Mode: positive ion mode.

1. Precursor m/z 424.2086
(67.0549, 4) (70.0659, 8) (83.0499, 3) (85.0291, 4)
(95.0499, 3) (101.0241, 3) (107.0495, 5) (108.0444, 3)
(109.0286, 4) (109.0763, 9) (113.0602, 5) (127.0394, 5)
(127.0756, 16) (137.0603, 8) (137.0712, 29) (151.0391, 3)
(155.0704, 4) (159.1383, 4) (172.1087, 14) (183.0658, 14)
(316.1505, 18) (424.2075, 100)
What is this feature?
Small ions: 172.1087 C7H14N3O2+, 137.0712 C7H9N2O+, 127.0756 C7H11O2+, 127.0394 C6H7O3+, 113.0602 C6H9O2+, 109.0763 C6H9N2+, 107.0495 C7H7O+, 70.0659 C4H8N+. Possible markers: 70.0659 (proline immonium). tR 10.2 min.

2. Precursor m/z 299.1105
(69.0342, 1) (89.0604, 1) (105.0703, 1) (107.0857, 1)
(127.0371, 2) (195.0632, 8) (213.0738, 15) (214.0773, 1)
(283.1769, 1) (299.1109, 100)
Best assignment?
Main product ions: 213.0738 C8H14NaO5+, 195.0632 C8H12NaO4+. Likely 3R-[3R-(3R-Hydroxybutyryloxy)-butyryloxy)buteric acid, CC(O)CC(=O)OC(C)CC(=O)OC(C)CC(=O)O (C12H20O7, [M+Na]+). (p = 0.70). tR 10.3 min.
Ranked candidates for C12H20O7 [M+Na]+: 3R-[3R-(3R-Hydroxybutyryloxy)-butyryloxy)buteric acid, CC(O)CC(=O)OC(C)CC(=O)OC(C)CC(=O)O 0.70; not listed 0.30

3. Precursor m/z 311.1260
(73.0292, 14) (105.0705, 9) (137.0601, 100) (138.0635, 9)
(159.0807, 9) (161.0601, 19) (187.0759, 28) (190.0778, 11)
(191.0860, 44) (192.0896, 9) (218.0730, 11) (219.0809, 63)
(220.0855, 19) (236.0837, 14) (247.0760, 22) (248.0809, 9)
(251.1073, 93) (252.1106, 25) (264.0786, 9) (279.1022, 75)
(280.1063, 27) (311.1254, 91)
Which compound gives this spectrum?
Small ions: 105.0705 C8H9+, 73.0292 C3H5O2+. tR 10.3 min.

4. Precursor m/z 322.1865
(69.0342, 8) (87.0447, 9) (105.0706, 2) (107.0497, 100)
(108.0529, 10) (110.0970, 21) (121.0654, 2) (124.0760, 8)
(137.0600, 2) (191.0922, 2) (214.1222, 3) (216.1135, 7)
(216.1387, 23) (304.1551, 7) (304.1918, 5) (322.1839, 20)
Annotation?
Tentative composition C14H28NO7+. This spectrum alone may not be enough to confirm it. (p = 0.69). tR 10.2 min.

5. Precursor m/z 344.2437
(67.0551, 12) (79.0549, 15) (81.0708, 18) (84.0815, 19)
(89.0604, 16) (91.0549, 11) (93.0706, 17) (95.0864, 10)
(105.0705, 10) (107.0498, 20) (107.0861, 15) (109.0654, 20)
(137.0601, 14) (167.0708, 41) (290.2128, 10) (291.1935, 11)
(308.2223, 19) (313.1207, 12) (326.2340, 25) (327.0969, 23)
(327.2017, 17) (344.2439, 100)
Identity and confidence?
Neutral losses: H2O to 326.2340, 3 H2O to 290.2128. Main product ions: 326.2340 C18H32NO4+, 167.0708 C9H11O3+. Ion C18H34NO5+, likely [M+H]+ of C18H33NO5; structure open. (p = 0.77). tR 10.2 min.

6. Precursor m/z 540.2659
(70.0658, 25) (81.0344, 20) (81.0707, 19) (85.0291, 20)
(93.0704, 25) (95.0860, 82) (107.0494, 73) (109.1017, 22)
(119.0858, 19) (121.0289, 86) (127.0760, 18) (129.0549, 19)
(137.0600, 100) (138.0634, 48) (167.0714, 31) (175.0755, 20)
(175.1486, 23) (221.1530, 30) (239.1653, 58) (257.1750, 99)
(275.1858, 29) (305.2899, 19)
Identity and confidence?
Tentative composition C23H42NO13+. This ion alone may not settle the call. (p = 0.72). tR 10.3 min.

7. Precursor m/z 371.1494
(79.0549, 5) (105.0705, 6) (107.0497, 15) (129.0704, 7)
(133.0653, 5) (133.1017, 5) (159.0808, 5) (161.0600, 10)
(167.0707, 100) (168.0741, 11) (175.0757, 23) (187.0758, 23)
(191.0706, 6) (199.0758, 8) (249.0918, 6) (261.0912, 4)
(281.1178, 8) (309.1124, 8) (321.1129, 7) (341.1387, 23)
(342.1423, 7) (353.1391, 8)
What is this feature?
Fragment formulas: 187.0758 C12H11O2+, 167.0707 C9H11O3+. Tentative composition C21H23O6+. (p = 0.88). tR 10.2 min.
Ranked candidates for C21H24O7 [M+H-H2O]+: Simulanol, COc1cc(C2Oc3c(OC)cc(C=CCO)cc3C2CO)cc(OC)c1O 0.20; not listed 0.80

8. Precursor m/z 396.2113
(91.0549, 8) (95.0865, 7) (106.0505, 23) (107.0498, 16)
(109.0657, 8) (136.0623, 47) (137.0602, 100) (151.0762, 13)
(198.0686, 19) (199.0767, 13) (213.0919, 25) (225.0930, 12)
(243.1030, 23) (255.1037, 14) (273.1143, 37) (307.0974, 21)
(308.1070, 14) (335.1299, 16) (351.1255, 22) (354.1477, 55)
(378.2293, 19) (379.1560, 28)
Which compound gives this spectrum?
Small ions: 151.0762 C9H11O2+, 136.0623 C5H6N5+, 109.0657 C7H9O+, 107.0498 C7H7O+, 106.0505 C3H8NO3+, 95.0865 C7H11+, 91.0549 C7H7+. Possible markers: 136.0623 (protonated adenine). tR 10.3 min.

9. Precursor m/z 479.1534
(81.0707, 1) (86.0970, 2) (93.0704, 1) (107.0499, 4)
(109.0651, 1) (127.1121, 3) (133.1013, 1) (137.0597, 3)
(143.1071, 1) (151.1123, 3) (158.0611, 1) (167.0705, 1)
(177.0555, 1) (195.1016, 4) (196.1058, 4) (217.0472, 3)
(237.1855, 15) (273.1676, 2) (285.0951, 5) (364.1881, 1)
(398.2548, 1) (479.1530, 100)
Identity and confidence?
Small ions: 151.1123 C10H15O+, 143.1071 C8H15O2+, 127.1121 C8H15O+, 109.0651 C7H9O+, 107.0499 C7H7O+, 93.0704 C7H9+, 86.0970 C5H12N+, 81.0707 C6H9+. Possible markers: 86.0970 (leucine or isoleucine immonium). tR 10.2 min.

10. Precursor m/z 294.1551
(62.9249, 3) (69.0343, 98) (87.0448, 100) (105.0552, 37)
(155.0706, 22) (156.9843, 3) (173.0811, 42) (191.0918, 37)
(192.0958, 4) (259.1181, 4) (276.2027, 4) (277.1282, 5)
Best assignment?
Fragment formulas: 191.0918 C8H15O5+, 173.0811 C8H13O4+, 87.0448 C4H7O2+, 69.0343 C4H5O+. Likely 3R-[3R-(3R-Hydroxybutyryloxy)-butyryloxy)buteric acid, CC(O)CC(=O)OC(C)CC(=O)OC(C)CC(=O)O (C12H20O7, [M+NH4]+). (p = 0.71). tR 10.3 min.
Ranked candidates for C12H20O7 [M+NH4]+: 3R-[3R-(3R-Hydroxybutyryloxy)-butyryloxy)buteric acid, CC(O)CC(=O)OC(C)CC(=O)OC(C)CC(=O)O 0.71; 2-[3-(4-hydroxybutanoyloxy)butanoyloxy]butanoic acid, CCC(OC(=O)CC(C)OC(=O)CCCO)C(=O)O 0.04; not listed 0.25

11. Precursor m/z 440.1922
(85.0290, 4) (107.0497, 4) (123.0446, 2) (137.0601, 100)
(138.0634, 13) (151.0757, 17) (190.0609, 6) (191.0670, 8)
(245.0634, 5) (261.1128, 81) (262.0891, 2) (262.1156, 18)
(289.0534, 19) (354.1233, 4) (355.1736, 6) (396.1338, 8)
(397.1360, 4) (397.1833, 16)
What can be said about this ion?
[M+NH4]+ of C21H26O9; a weak lead is COc1cc(CCc2cc(O)cc(OC3OC(CO)C(O)C(O)C3O)c2)ccc1O or something close to it. Likely class: Stilbenes. (p = 0.52). tR 10.2 min.

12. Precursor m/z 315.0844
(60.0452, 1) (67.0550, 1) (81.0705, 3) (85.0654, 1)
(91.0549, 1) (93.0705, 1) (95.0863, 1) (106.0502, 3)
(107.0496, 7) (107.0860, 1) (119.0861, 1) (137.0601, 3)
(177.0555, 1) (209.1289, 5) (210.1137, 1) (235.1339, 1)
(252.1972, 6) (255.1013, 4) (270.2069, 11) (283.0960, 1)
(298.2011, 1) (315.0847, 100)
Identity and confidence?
Main product ions: 107.0496 C7H7O+, 81.0705 C6H9+. Ion C15H16NaO6+, likely [M+Na]+ of C15H16O6; structure open. tR 10.2 min.

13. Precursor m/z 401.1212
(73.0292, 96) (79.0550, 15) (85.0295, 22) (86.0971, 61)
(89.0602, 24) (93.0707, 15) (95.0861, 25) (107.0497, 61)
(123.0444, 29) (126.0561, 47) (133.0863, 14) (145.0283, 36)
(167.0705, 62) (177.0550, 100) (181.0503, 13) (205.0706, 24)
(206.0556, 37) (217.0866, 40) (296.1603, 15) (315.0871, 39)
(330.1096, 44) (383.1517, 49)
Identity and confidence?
Small ions: 126.0561 C6H8NO2+, 123.0444 C7H7O2+, 107.0497 C7H7O+, 95.0861 C7H11+, 89.0602 C4H9O2+, 86.0971 C5H12N+, 79.0550 C6H7+, 73.0292 C3H5O2+. Possible markers: 89.0602 (polyethylene glycol unit), 86.0971 (leucine or isoleucine immonium). tR 10.3 min.

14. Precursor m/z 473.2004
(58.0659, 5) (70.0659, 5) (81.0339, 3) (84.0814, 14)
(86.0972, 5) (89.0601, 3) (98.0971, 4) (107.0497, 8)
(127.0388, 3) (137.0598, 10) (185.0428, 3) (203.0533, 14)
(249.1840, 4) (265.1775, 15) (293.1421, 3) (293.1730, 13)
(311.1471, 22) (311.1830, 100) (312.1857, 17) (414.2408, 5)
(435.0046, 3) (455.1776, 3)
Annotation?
Neutral losses: C6H10O5 to 311.1471. Small ions: 107.0497 C7H7O+, 86.0972 C5H12N+, 84.0814 C5H10N+, 70.0659 C4H8N+. tR 10.3 min.

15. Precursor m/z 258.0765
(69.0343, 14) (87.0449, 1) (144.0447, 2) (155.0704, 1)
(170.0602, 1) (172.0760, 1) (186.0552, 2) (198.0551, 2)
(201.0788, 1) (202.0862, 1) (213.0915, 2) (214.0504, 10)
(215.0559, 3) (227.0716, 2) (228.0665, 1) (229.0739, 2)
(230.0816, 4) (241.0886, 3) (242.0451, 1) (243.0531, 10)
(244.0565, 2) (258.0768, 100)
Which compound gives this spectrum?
Neutral losses: CO to 230.0816, C2H4O2 to 198.0551. Assigned ions: 214.0504 C12H8NO3+, 69.0343 C4H5O+. Ion C14H12NO4+, likely [M+H]+ of C14H11NO4; structure open. (p = 0.90). tR 10.3 min.
Ranked candidates for C14H11NO4 [M+H]+: 2,3-dimethoxy-9H-carbazole-1,4-dione, COC1=C(OC)C(=O)c2c([nH]c3ccccc23)C1=O 0.23; 4-Demethoxymichigazone, COc1cc2nc3cc(CO)ccc3oc-2cc1=O 0.10; 7-hydroxy-3-methoxy-6-methyl-9H-carbazole-1,4-dione, COC1=CC(=O)c2[nH]c3cc(O)c(C)cc3c2C1=O 0.03; not listed 0.64

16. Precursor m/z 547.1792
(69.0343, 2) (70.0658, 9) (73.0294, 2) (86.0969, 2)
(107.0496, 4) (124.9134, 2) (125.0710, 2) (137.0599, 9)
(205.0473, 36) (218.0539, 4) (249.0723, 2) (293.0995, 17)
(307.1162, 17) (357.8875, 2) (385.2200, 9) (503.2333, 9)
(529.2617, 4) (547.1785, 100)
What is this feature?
Small ions: 107.0496 C7H7O+, 86.0969 C5H12N+, 70.0658 C4H8N+. Possible markers: 70.0658 (proline immonium). tR 10.2 min.

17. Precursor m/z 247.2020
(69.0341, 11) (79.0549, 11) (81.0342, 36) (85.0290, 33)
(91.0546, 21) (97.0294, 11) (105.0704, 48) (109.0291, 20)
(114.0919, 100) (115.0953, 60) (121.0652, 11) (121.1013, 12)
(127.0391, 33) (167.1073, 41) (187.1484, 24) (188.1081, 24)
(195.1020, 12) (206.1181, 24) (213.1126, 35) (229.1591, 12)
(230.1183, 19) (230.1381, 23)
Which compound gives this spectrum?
Small ions: 114.0919 C6H12NO+, 69.0341 C4H5O+. tR 10.2 min.

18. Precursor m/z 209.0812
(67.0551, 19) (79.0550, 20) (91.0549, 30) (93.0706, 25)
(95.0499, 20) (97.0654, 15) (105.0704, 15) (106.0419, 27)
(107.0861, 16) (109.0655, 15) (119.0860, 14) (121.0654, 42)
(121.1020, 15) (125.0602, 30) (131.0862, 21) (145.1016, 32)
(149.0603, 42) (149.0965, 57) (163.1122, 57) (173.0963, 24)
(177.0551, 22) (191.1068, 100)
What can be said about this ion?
Neutral losses: CH4O to 177.0551, C2H4O2 to 149.0603. Main product ions: 149.0603 C9H9O2+, 121.0654 C8H9O+. The ion is C11H13O4+. (p = 1.00). tR 10.3 min.

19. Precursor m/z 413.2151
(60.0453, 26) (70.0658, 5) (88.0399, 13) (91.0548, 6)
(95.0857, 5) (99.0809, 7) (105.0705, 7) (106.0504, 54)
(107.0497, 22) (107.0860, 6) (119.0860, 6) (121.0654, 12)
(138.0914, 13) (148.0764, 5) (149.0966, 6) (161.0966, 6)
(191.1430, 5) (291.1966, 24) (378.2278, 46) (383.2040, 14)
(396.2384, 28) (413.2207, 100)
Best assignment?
Small ions: 149.0966 C10H13O+, 121.0654 C8H9O+, 107.0860 C8H11+, 107.0497 C7H7O+, 106.0504 C3H8NO3+, 105.0705 C8H9+, 99.0809 C6H11O+, 88.0399 C3H6NO2+. tR 10.2 min.

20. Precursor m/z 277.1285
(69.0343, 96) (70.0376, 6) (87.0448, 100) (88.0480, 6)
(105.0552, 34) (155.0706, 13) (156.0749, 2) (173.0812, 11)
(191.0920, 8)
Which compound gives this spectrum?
Peaks explained: 155.0706 C8H11O3+, 105.0552 C4H9O3+, 87.0448 C4H7O2+, 69.0343 C4H5O+. Likely 3R-[3R-(3R-Hydroxybutyryloxy)-butyryloxy)buteric acid, CC(O)CC(=O)OC(C)CC(=O)OC(C)CC(=O)O (C12H20O7, [M+H]+). (p = 0.76). tR 10.2 min.
Ranked candidates for C12H20O7 [M+H]+: 3R-[3R-(3R-Hydroxybutyryloxy)-butyryloxy)buteric acid, CC(O)CC(=O)OC(C)CC(=O)OC(C)CC(=O)O 0.76; not listed 0.24

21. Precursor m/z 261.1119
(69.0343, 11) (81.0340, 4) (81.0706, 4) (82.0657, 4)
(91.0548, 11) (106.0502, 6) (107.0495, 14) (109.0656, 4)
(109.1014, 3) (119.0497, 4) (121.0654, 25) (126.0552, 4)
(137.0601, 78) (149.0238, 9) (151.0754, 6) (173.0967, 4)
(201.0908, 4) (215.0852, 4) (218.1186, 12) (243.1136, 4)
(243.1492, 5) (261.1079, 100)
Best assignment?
Small ions: 126.0552 C6H8NO2+, 121.0654 C8H9O+, 107.0495 C7H7O+, 91.0548 C7H7+, 82.0657 C5H8N+, 81.0706 C6H9+, 81.0340 C5H5O+, 69.0343 C4H5O+. Formula candidates: C15H17O4+ 0.23. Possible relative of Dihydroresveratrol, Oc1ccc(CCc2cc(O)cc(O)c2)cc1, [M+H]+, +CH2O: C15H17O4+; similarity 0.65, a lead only. tR 10.2 min.

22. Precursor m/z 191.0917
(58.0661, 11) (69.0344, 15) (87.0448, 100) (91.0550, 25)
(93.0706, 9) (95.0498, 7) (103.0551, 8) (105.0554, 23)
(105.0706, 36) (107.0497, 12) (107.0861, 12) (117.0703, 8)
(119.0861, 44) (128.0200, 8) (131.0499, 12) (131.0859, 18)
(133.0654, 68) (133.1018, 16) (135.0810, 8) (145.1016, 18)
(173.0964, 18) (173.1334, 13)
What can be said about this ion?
Fragments: 105.0554 C4H9O3+, 91.0550 C7H7+, 87.0448 C4H7O2+, 69.0344 C4H5O+. Ion C8H15O5+, likely [M+H]+ of C8H14O5; structure open. tR 10.3 min.

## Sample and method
Species: Cyrtopodium glutiniferum
MS platform: Q Exactive Plus
Preparation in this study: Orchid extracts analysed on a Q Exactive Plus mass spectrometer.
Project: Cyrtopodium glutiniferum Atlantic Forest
